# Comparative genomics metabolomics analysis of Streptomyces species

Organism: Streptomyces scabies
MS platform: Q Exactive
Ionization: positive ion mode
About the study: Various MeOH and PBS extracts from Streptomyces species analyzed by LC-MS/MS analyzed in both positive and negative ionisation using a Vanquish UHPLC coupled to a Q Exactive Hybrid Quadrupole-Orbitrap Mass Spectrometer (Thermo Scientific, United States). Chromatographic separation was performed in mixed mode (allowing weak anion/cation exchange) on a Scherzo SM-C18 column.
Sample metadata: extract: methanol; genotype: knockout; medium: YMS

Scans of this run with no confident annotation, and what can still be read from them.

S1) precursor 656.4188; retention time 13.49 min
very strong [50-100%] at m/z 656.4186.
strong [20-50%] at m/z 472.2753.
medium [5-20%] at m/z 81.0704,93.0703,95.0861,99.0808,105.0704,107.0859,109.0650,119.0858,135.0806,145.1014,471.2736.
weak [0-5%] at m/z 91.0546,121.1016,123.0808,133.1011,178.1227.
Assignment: By mass alone: 145.1014 C11H13+, 135.0806 C9H11O+, 133.1011 C10H13+, 123.0808 C8H11O+, 121.1016 C9H13+, 119.0858 C9H11+, 109.0650 C7H9O+, 107.0859 C8H11+, 105.0704 C8H9+, 99.0808 C6H11O+, 95.0861 C7H11+, 93.0703 C7H9+, 91.0546 C7H7+, 81.0704 C6H9+.

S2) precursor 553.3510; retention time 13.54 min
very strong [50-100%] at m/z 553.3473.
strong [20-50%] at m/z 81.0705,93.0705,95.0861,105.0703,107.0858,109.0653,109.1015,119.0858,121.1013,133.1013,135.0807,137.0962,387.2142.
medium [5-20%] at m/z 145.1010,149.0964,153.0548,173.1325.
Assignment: By mass alone: 173.1325 C13H17+, 153.0548 C8H9O3+, 149.0964 C10H13O+, 145.1010 C11H13+, 137.0962 C9H13O+, 135.0807 C9H11O+, 133.1013 C10H13+, 121.1013 C9H13+, 119.0858 C9H11+, 109.1015 C8H13+, 109.0653 C7H9O+, 107.0858 C8H11+, 105.0703 C8H9+, 95.0861 C7H11+, 93.0705 C7H9+, 81.0705 C6H9+. Formula candidates: C27H54O9P+ 0.27; C34H49O6+ 0.12.

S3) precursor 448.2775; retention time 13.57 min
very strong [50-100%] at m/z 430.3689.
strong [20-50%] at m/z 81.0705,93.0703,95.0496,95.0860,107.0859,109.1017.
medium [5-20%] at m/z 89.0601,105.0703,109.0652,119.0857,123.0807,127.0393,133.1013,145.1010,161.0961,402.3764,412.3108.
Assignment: By mass alone: 145.1010 C11H13+, 133.1013 C10H13+, 127.0393 C6H7O3+, 123.0807 C8H11O+, 119.0857 C9H11+, 109.1017 C8H13+, 109.0652 C7H9O+, 107.0859 C8H11+, 105.0703 C8H9+, 95.0860 C7H11+, 95.0496 C6H7O+, 93.0703 C7H9+, 89.0601 C4H9O2+.

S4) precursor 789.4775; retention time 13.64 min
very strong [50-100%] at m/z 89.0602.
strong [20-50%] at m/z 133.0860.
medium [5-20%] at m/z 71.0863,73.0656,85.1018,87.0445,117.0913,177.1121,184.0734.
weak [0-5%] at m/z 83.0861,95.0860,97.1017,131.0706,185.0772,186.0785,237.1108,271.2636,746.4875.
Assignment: By mass alone: 133.0860 C6H13O3+, 117.0913 C6H13O2+, 89.0602 C4H9O2+, 87.0445 C4H7O2+, 85.1018 C6H13+.

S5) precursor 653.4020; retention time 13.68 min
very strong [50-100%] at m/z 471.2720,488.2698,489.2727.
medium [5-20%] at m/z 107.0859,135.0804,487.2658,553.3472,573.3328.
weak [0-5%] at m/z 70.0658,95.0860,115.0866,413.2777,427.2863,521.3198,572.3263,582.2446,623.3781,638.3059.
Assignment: By mass alone: 135.0804 C9H11O+, 107.0859 C8H11+.

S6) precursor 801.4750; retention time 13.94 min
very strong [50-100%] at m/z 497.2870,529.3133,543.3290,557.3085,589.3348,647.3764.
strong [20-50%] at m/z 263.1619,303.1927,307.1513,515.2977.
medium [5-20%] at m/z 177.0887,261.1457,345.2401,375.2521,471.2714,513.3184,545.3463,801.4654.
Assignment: Not annotated.

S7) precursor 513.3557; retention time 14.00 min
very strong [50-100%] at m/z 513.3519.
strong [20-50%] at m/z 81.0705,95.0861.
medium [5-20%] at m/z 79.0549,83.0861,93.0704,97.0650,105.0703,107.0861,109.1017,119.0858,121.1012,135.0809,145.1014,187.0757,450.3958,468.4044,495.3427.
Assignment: By mass alone: 145.1014 C11H13+, 135.0809 C9H11O+, 121.1012 C9H13+, 119.0858 C9H11+, 109.1017 C8H13+, 107.0861 C8H11+, 105.0703 C8H9+, 97.0650 C6H9O+, 95.0861 C7H11+, 93.0704 C7H9+, 83.0861 C6H11+, 81.0705 C6H9+.

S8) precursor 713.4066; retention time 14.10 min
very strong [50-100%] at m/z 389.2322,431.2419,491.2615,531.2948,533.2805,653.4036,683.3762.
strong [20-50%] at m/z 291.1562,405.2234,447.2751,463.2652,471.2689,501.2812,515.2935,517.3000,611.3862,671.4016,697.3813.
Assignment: No annotation.

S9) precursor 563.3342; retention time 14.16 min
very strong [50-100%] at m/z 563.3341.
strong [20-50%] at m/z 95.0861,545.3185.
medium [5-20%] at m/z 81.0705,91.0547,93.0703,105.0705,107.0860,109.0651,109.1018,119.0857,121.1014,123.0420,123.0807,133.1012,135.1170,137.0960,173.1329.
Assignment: By mass alone: 173.1329 C13H17+, 137.0960 C9H13O+, 135.1170 C10H15+, 133.1012 C10H13+, 123.0807 C8H11O+, 121.1014 C9H13+, 119.0857 C9H11+, 109.1018 C8H13+, 109.0651 C7H9O+, 107.0860 C8H11+, 105.0705 C8H9+, 95.0861 C7H11+, 93.0703 C7H9+, 91.0547 C7H7+, 81.0705 C6H9+.

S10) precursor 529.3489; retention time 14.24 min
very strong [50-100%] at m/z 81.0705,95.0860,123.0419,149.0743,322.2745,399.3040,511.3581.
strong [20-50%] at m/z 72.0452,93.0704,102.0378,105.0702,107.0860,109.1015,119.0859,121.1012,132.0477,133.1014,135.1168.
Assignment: By mass alone: 135.1168 C10H15+, 133.1014 C10H13+, 121.1012 C9H13+, 119.0859 C9H11+, 109.1015 C8H13+, 107.0860 C8H11+, 105.0702 C8H9+, 95.0860 C7H11+, 93.0704 C7H9+.

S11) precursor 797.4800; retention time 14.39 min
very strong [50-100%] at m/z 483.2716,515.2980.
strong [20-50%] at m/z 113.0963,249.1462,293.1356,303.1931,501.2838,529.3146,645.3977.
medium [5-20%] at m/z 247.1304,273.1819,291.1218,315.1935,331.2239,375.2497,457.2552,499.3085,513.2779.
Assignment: By mass alone: 113.0963 C7H13O+.

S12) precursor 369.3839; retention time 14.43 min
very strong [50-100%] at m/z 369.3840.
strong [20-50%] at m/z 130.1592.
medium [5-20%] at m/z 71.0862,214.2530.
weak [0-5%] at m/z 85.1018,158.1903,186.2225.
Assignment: [M+H]+ of C23H48N2O; a weak lead is 1-octyl-3-tetradecylurea, CCCCCCCCCCCCCCNC(=O)NCCCCCCCC or something close to it. Likely class: Organic carbonic acids and derivatives. (p = 0.55).
Peaks:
71.0862: C5H11+
85.1018: C6H13+
130.1592: C8H20N+
214.2530: C14H32N+
369.3840: C23H49N2O+ (precursor)
Structure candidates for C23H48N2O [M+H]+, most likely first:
55% 1-octyl-3-tetradecylurea, CCCCCCCCCCCCCCNC(=O)NCCCCCCCC
45% something else

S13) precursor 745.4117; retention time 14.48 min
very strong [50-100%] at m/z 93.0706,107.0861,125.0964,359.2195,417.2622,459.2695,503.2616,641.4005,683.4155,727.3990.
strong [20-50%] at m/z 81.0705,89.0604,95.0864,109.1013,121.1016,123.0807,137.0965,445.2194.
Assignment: By mass alone: 137.0965 C9H13O+, 125.0964 C8H13O+, 123.0807 C8H11O+, 121.1016 C9H13+, 109.1013 C8H13+, 107.0861 C8H11+.

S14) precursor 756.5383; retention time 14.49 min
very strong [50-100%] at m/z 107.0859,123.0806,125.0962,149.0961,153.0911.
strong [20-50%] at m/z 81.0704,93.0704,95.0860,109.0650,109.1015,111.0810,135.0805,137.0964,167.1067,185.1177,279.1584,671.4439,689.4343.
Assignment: By mass alone: 149.0961 C10H13O+, 137.0964 C9H13O+, 135.0805 C9H11O+, 125.0962 C8H13O+, 123.0806 C8H11O+, 111.0810 C7H11O+, 109.1015 C8H13+, 109.0650 C7H9O+, 107.0859 C8H11+, 95.0860 C7H11+, 93.0704 C7H9+, 81.0704 C6H9+. Formula candidates: C43H75NNaO8+ 0.10.

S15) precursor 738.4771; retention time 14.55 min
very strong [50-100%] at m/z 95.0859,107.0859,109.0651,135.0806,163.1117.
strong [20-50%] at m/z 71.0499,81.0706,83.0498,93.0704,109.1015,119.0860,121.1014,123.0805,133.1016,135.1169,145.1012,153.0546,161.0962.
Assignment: Tentative composition C40H68NO11+. This ion alone may not settle the call. (p = 0.55).
Peaks:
71.0499: C4H7O+
81.0706: C6H9+
83.0498: C5H7O+
93.0704: C7H9+
95.0859: C7H11+
107.0859: C8H11+
109.0651: C7H9O+
109.1015: C8H13+
119.0860: C9H11+
121.1014: C9H13+
123.0805: C8H11O+
133.1016: C10H13+
135.0806: C9H11O+
135.1169: C10H15+
145.1012: C11H13+
153.0546: C8H9O3+
161.0962: C11H13O+
163.1117: C11H15O+

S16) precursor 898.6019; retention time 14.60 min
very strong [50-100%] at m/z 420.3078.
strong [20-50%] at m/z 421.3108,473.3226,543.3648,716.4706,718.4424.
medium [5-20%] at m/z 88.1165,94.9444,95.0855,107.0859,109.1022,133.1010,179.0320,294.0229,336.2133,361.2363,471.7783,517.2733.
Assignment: By mass alone: 133.1010 C10H13+, 107.0859 C8H11+, 95.0855 C7H11+.

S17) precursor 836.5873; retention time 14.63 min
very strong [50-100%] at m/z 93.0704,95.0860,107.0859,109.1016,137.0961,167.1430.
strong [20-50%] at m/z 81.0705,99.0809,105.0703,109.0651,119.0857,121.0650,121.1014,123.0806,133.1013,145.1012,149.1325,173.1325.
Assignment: Tentative composition C47H82NO11+. (p = 0.58).
Peaks:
81.0705: C6H9+
93.0704: C7H9+
95.0860: C7H11+
99.0809: C6H11O+
105.0703: C8H9+
107.0859: C8H11+
109.0651: C7H9O+
109.1016: C8H13+
119.0857: C9H11+
121.0650: C8H9O+
121.1014: C9H13+
123.0806: C8H11O+
133.1013: C10H13+
137.0961: C9H13O+
145.1012: C11H13+
149.1325: C11H17+
167.1430: C11H19O+
173.1325: C13H17+

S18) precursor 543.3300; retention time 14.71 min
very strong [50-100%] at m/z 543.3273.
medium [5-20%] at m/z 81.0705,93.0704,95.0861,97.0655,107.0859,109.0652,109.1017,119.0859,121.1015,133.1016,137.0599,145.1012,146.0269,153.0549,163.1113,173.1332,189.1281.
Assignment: By mass alone: 173.1332 C13H17+, 153.0549 C8H9O3+, 145.1012 C11H13+, 137.0599 C8H9O2+, 133.1016 C10H13+, 121.1015 C9H13+, 119.0859 C9H11+, 109.1017 C8H13+, 109.0652 C7H9O+, 107.0859 C8H11+, 95.0861 C7H11+, 93.0704 C7H9+, 81.0705 C6H9+.

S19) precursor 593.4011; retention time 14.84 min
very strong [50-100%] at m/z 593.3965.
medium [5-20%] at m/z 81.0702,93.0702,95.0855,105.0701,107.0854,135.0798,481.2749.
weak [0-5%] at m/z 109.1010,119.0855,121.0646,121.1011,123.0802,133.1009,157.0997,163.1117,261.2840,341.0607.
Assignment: By mass alone: 163.1117 C11H15O+, 123.0802 C8H11O+, 121.1011 C9H13+, 121.0646 C8H9O+, 119.0855 C9H11+, 109.1010 C8H13+, 107.0854 C8H11+, 105.0701 C8H9+, 95.0855 C7H11+, 93.0702 C7H9+, 81.0702 C6H9+.

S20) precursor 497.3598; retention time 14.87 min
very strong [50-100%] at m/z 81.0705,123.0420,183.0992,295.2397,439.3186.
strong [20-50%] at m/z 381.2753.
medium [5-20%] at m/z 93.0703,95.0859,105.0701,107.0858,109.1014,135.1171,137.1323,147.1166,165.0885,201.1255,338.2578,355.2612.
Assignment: Tentative composition C30H50NaO4+. This ion alone may not settle the call. (p = 0.70).
Peaks:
81.0705: C6H9+
93.0703: C7H9+
95.0859: C7H11+
105.0701: C8H9+
107.0858: C8H11+
109.1014: C8H13+
123.0420: C5H8NaO2+
135.1171: C10H15+
137.1323: C10H17+
147.1166: C11H15+
165.0885: C8H14NaO2+
183.0992: C8H16NaO3+
201.1255: C12H18NaO+
355.2612: C22H36NaO2+
439.3186: C27H44NaO3+ (C3H6O lost)

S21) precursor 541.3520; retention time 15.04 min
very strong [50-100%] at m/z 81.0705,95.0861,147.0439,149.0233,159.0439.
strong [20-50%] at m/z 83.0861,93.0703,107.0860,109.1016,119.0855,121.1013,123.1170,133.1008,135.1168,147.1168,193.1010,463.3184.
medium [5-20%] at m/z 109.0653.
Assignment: Formula candidates: C33H49O6+ 0.90; C25H53N2O8S+ 0.10. If C33H49O6+: assigned ions: 193.1010 C15H13+, 159.0439 C10H7O2+, 149.0233 C8H5O3+, 147.1168 C11H15+, 147.0439 C9H7O2+, 135.1168 C10H15+, 133.1008 C10H13+, 123.1170 C9H15+, 121.1013 C9H13+, 119.0855 C9H11+, 109.1016 C8H13+, 109.0653 C7H9O+, 107.0860 C8H11+, 95.0861 C7H11+, 93.0703 C7H9+, 83.0861 C6H11+, 81.0705 C6H9+.

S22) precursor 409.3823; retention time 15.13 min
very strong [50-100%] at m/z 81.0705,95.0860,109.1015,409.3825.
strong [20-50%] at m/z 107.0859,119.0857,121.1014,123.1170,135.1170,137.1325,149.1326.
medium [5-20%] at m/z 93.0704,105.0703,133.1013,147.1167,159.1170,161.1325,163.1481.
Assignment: Tentative composition C30H49+. This spectrum alone may not be enough to confirm it. (p = 0.74).
Peaks:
81.0705: C6H9+
93.0704: C7H9+
95.0860: C7H11+
105.0703: C8H9+
107.0859: C8H11+
109.1015: C8H13+
119.0857: C9H11+
121.1014: C9H13+
123.1170: C9H15+
133.1013: C10H13+
135.1170: C10H15+
137.1325: C10H17+
147.1167: C11H15+
149.1326: C11H17+
159.1170: C12H15+
161.1325: C12H17+
163.1481: C12H19+
409.3825: C30H49+ (precursor)

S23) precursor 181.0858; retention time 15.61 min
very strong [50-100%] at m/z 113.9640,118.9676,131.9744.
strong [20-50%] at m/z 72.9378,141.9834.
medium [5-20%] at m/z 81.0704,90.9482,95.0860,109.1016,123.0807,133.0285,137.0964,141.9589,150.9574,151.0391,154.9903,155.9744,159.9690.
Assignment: Tentative composition C10H13O3+. Much of the strong signal is not assigned to this ion.

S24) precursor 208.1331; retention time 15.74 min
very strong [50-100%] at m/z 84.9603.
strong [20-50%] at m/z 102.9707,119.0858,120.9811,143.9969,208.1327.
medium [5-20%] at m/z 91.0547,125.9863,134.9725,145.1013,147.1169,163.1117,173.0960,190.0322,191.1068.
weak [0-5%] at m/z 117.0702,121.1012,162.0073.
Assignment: Composition C12H18NO2+; not identified further. Much of the strong signal is not assigned to this ion.

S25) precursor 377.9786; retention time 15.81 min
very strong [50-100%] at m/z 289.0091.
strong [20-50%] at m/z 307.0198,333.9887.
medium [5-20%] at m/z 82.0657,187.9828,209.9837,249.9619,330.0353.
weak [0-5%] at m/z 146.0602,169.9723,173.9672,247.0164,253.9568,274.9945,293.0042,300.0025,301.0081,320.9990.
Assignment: Mass differences fit CO2 to 333.9887. By mass alone: 82.0657 C5H8N+.
